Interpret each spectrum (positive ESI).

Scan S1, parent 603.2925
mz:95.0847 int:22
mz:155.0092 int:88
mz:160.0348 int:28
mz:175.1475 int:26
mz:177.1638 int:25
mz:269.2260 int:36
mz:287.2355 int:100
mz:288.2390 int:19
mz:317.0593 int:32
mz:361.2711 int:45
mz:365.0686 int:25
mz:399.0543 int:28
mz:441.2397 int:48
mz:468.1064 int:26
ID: Tentatively the lipid LPI 20:4 (C29H49O12P, [M+H-H2O]+). Eluted at 15.9 min.
Fragment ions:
441.2397: C23H38O6P+
361.2711: C23H37O3+
287.2355: C20H31O+
269.2260: C20H29+
177.1638: C13H21+
175.1475: C13H19+
155.0092: C3H8O5P+
95.0847: C7H11+

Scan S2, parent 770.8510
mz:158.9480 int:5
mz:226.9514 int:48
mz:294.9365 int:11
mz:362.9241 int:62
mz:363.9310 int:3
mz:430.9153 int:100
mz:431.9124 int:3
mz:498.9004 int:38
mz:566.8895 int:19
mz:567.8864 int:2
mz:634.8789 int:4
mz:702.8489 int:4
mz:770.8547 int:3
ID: Probably not a sample metabolite as such: salt cluster ion, C11H7O18F6Na10+. Eluted at 14.3 min.

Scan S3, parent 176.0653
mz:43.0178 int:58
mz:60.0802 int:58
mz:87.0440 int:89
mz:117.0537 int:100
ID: By mass alone: 117.0537 C5H9O3+, 43.0178 C2H3O+. Ranked ion formulas (unconfirmed): C5H10N3O4+ 0.13. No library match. Eluted at 14.5 min.

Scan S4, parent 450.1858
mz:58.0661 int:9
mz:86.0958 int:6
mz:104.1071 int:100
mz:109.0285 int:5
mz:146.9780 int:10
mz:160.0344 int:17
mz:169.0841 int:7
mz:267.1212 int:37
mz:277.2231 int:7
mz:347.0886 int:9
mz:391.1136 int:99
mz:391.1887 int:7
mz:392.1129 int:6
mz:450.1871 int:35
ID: Probably LPC 9:1;O2, C17H34NO9P, as [M+Na]+. Eluted at 15.2 min.
Fragment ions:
450.1871: C17H34NNaO9P+ (precursor)
391.1887: C16H33NaO7P+ (loss of CHNO2)
391.1136: C14H25NaO9P+ (loss of C3H9N)
347.0886: C12H21NaO8P+
169.0841: C7H14NaO3+
109.0285: C6H5O2+
104.1071: C5H14NO+
86.0958: C5H12N+
58.0661: C3H8N+

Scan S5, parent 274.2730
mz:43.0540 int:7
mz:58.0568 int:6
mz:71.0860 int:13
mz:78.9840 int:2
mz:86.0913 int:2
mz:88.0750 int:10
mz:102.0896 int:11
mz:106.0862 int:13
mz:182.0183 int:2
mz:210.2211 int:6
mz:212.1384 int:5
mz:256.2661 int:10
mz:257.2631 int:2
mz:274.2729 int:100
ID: The ion is C16H36NO2+. Eluted at 15.6 min.
Ranked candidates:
Palmitic acid, CCCCCCCCCCCCCCCC(=O)O as [M+NH4]+ 30%
Lauryldiethanolamine, CCCCCCCCCCCCN(CCO)CCO as [M+H]+ 14%
none of these 56%
Fragment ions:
274.2729: C16H36NO2+ (precursor)
210.2211: C14H28N+ (loss of C2H8O2)
106.0862: C4H12NO2+
88.0750: C4H10NO+
71.0860: C5H11+
43.0540: C3H7+

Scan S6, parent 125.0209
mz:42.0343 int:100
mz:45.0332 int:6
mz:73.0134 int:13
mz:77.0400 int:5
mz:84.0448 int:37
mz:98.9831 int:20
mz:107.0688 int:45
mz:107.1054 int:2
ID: By mass alone: 45.0332 C2H5O+. Formula: undetermined. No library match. Eluted at 15.0 min.

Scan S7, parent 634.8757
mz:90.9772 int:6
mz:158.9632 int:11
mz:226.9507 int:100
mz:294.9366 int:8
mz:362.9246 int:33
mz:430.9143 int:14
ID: Reads as inorganic or metal-containing ion. Eluted at 14.2 min.

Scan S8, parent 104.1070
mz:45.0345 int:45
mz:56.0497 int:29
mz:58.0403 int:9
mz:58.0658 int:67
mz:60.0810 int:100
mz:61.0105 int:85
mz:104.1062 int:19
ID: Likely Choline, C[N+](C)(C)CCO (C5H14NO, [M]+). Likely class: Organonitrogen compounds. Eluted at 15.8 min.
Ranked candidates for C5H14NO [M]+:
Choline, C[N+](C)(C)CCO 88%
none of these 12%
Fragment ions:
104.1062: C5H14NO+ (precursor)
60.0810: C3H10N+ protonated trimethylamine
58.0658: C3H8N+ dimethyliminium
56.0497: C3H6N+ (loss of C2H8O)
45.0345: C2H5O+ (loss of C3H9N)

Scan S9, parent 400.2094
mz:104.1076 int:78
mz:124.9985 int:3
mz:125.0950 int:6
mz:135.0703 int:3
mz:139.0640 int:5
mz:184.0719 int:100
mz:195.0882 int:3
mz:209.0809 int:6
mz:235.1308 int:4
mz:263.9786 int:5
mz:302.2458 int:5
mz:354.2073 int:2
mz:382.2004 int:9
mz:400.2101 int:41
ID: Tentatively the lipid LPC 8:0;O (C16H34NO8P, [M+H]+). Eluted at 14.8 min.
Fragment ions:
400.2101: C16H35NO8P+ (precursor)
382.2004: C16H33NO7P+ (loss of H2O)
209.0809: C11H13O4+
184.0719: C5H15NO4P+
125.0950: C8H13O+
104.1076: C5H14NO+

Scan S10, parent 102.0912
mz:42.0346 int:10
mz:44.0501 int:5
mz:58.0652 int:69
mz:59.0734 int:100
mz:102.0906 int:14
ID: Likely Glycine betaine aldehyde, C[N+](C)(C)CC=O or a close isomer (C5H12NO, [M]+). Eluted at 14.6 min.
Ranked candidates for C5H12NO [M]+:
Glycine betaine aldehyde, C[N+](C)(C)CC=O 47%
none of these 53%
Fragment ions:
102.0906: C5H12NO+ (precursor)
58.0652: C3H8N+ (loss of C2H4O)
44.0501: C2H6N+ (loss of C3H6O)
42.0346: C2H4N+ (loss of C3H8O)

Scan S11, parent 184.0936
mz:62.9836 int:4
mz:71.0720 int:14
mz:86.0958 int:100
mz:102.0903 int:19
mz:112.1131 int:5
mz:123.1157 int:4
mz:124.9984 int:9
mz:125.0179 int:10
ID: Best ion formula, uncertain: C7H15NNaO3+. This spectrum alone may not be enough to confirm it. Eluted at 15.4 min.
Ranked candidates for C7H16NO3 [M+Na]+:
Carnitine, C[N+](C)(C)CC(O)CC(=O)O 21%
none of these 79%
Fragment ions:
102.0903: C5H12NO+ (loss of C2H3NaO2)
86.0958: C5H12N+ (loss of C2H3NaO3)

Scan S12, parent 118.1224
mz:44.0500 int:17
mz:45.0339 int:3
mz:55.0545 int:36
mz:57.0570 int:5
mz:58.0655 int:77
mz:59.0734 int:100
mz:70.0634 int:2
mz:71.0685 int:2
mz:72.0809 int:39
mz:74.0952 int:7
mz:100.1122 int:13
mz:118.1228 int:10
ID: Likely N,N-Diethylethanolamine, CCN(CC)CCO (C6H15NO, [M+H]+). Likely class: Organonitrogen compounds. Eluted at 15.2 min.
Ranked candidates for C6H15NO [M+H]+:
N,N-Diethylethanolamine, CCN(CC)CCO 79%
none of these 21%
Fragment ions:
118.1228: C6H16NO+ (precursor)
100.1122: C6H14N+ (loss of H2O)
74.0952: C4H12N+ (loss of C2H4O)
72.0809: C4H10N+ (loss of C2H6O)
58.0655: C3H8N+ (loss of C3H8O)
55.0545: C4H7+ (loss of C2H9NO)
44.0500: C2H6N+ (loss of C4H10O)

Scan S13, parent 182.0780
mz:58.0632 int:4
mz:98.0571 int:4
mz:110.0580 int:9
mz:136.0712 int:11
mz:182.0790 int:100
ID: Best ion formula, uncertain: C7H13NNaO3+. Eluted at 14.2 min.

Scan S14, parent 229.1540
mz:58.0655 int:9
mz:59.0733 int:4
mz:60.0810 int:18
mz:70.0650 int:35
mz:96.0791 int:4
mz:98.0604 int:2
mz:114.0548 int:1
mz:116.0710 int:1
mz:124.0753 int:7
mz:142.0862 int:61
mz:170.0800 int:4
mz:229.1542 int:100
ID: [M]+ of C11H21N2O3; a weak lead is Tmap, CC(C(=O)N1CCCC1C(=O)[O-])[N+](C)(C)C or something close to it. Likely class: Carboxylic acids and derivatives. Eluted at 14.7 min.
Ranked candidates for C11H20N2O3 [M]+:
Tmap, CC(C(=O)N1CCCC1C(=O)[O-])[N+](C)(C)C 41%
none of these 59%
Fragment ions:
229.1542: C11H21N2O3+ (precursor)
170.0800: C8H12NO3+ (loss of C3H9N)
142.0862: C7H12NO2+ (loss of C4H9NO)
124.0753: C7H10NO+
70.0650: C4H8N+
60.0810: C3H10N+
58.0655: C3H8N+

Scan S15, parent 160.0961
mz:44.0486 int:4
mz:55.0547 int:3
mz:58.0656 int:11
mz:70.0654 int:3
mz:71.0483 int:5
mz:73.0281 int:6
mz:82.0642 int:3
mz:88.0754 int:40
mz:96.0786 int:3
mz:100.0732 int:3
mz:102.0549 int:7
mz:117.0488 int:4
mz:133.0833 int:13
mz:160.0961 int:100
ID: Likely Betonicine, C[N+]1(C)CC(O)CC1C(=O)[O-] (C7H13NO3, [M+H]+). Eluted at 14.4 min.
Ranked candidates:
Betonicine, C[N+]1(C)CC(O)CC1C(=O)[O-] as [M+H]+ 79%
4-methyl-1,4-oxazepane-6-carboxylic acid, CN1CCOCC(C(=O)O)C1 as [M+H]+ 5%
4-hydroxy-1,1-dimethyl-3-pyrrolidin-1-iumcarboxylic acid, C[N+]1(C)CC(O)C(C(=O)O)C1 as [M]+ 4%
none of these 12%
Fragment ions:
160.0961: C7H14NO3+ (precursor)
102.0549: C4H8NO2+ (loss of C3H6O)
88.0754: C4H10NO+ (loss of C3H4O2)
82.0642: C5H8N+ (loss of C2H6O3)
73.0281: C3H5O2+ (loss of C4H9NO)
71.0483: C4H7O+ (loss of C3H7NO2)
70.0654: C4H8N+ pyrrolinium (proline/pyrrolidine immonium)
58.0656: C3H8N+ dimethyliminium
55.0547: C4H7+
44.0486: C2H6N+

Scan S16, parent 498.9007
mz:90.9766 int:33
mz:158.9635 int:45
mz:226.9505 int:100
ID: Probably not a sample metabolite as such: salt cluster ion, C7H3O10F6Na6+. Eluted at 14.1 min.

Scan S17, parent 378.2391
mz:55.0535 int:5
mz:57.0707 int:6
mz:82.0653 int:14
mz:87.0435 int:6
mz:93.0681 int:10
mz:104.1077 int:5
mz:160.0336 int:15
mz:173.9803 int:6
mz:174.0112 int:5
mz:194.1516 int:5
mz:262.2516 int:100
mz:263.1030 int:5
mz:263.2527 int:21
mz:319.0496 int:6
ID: The ion is C18H37NO5P+. Eluted at 15.0 min.

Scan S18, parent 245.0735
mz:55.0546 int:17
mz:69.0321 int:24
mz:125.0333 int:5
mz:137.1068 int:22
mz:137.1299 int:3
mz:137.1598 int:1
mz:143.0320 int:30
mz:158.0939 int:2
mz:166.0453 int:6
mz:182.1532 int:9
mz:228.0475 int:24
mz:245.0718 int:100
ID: Neutral losses: NH3 to 228.0475. By mass alone: 55.0546 C4H7+. Ranked ion formulas (unconfirmed): C7H14N2NaO6+ 0.14. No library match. Eluted at 15.9 min.

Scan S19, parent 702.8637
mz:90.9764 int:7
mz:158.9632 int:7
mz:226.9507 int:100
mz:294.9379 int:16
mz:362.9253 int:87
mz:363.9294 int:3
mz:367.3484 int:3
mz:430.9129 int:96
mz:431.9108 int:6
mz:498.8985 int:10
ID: Probably not a sample metabolite as such: salt cluster ion, C10H10O20Na11+. Eluted at 14.2 min.

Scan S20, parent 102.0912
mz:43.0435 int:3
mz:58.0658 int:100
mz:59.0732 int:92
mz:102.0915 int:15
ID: Likely Glycine betaine aldehyde, C[N+](C)(C)CC=O (C5H12NO, [M]+). Eluted at 15.8 min.
Ranked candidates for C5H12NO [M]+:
Glycine betaine aldehyde, C[N+](C)(C)CC=O 84%
none of these 16%
Fragment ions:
102.0915: C5H12NO+ (precursor)
58.0658: C3H8N+ dimethyliminium

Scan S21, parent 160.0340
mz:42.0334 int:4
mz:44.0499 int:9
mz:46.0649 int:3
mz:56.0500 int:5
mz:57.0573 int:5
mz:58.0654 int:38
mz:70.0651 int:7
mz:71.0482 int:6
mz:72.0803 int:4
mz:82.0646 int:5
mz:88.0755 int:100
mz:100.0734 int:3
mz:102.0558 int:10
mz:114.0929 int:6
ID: Formula: undetermined. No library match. Eluted at 14.9 min.

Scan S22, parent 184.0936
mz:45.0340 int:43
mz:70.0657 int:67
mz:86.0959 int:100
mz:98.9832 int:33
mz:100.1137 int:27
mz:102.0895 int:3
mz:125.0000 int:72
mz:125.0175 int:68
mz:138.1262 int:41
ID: By mass alone: 86.0959 C5H12N+, 70.0657 C4H8N+, 45.0340 C2H5O+. Commonly read as 86.0959 (leucine or isoleucine immonium), 70.0657 (proline immonium), though other structures fit. Formula: undetermined. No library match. Eluted at 14.8 min.

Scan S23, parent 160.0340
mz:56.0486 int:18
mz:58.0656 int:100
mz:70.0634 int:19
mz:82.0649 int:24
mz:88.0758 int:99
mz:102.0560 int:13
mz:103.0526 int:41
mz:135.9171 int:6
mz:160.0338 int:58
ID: Formula: undetermined. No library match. Eluted at 15.4 min.

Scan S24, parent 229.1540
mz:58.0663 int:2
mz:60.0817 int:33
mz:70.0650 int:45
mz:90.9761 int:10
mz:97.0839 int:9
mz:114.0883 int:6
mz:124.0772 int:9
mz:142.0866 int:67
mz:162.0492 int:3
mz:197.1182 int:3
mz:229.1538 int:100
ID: [M]+ of C11H21N2O3; a weak lead is Tmap, CC(C(=O)N1CCCC1C(=O)[O-])[N+](C)(C)C or something close to it. Likely class: Carboxylic acids and derivatives. Eluted at 14.2 min.
Ranked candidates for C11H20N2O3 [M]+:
Tmap, CC(C(=O)N1CCCC1C(=O)[O-])[N+](C)(C)C 40%
none of these 60%
Fragment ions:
229.1538: C11H21N2O3+ (precursor)
142.0866: C7H12NO2+ (loss of C4H9NO)
70.0650: C4H8N+
60.0817: C3H10N+

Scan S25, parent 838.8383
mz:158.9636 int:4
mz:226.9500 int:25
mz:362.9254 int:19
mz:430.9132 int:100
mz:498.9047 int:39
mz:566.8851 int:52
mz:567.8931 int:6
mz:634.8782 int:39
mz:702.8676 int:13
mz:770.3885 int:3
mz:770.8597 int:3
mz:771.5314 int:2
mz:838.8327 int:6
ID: Probably not a sample metabolite as such: salt cluster ion, C12H8O20F6Na11+. Eluted at 14.3 min.

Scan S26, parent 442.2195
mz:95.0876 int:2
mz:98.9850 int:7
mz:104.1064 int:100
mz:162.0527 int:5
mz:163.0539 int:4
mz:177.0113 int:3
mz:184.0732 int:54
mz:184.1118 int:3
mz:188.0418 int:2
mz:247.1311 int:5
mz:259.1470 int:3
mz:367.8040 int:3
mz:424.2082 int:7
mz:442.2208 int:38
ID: Ion C18H37NO9P+, likely [M+H]+ of C18H36NO9P; structure open. Likely class: Glycerophospholipids. Eluted at 15.4 min.
Fragment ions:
442.2208: C18H37NO9P+ (precursor)
424.2082: C18H35NO8P+ (loss of H2O)
247.1311: C15H19O3+
184.0732: C5H15NO4P+
104.1064: C5H14NO+
98.9850: H4O4P+

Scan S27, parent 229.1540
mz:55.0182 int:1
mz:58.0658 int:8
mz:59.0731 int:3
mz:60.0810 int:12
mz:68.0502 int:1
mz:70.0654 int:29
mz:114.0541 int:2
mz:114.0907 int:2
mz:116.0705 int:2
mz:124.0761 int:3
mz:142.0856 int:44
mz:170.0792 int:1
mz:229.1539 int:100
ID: [M]+ of C11H21N2O3; a weak lead is Tmap, CC(C(=O)N1CCCC1C(=O)[O-])[N+](C)(C)C or something close to it. Likely class: Carboxylic acids and derivatives. Eluted at 15.2 min.
Ranked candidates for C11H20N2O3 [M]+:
Tmap, CC(C(=O)N1CCCC1C(=O)[O-])[N+](C)(C)C 45%
none of these 55%
Fragment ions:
229.1539: C11H21N2O3+ (precursor)
142.0856: C7H12NO2+ (loss of C4H9NO)
124.0761: C7H10NO+
114.0907: C6H12NO+
114.0541: C5H8NO2+
70.0654: C4H8N+
60.0810: C3H10N+
58.0658: C3H8N+

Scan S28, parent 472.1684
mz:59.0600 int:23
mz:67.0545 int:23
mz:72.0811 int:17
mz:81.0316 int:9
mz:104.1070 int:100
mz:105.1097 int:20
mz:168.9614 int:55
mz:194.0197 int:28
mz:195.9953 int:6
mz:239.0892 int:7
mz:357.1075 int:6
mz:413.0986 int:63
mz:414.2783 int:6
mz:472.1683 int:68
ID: Neutral losses: C3H9N to 413.0986. By mass alone: 104.1070 C5H14NO+, 72.0811 C4H10N+, 67.0545 C5H7+, 59.0600 C2H7N2+. Commonly read as 104.1070 (choline), though other structures fit. Formula: undetermined. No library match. Eluted at 15.3 min.

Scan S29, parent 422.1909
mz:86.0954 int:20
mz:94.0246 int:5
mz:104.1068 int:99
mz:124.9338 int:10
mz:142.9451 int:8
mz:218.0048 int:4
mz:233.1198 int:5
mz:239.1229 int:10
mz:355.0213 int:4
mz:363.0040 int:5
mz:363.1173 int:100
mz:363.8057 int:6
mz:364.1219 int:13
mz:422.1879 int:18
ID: Tentatively the lipid LPC 8:0;O (C16H34NO8P, [M+Na]+). Eluted at 14.8 min.
Fragment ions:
422.1879: C16H34NNaO8P+ (precursor)
363.1173: C13H25NaO8P+ (loss of C3H9N)
104.1068: C5H14NO+
86.0954: C5H12N+

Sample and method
Organism: Homo sapiens
Instrument: 6545 Q-TOF LC/MS
Title: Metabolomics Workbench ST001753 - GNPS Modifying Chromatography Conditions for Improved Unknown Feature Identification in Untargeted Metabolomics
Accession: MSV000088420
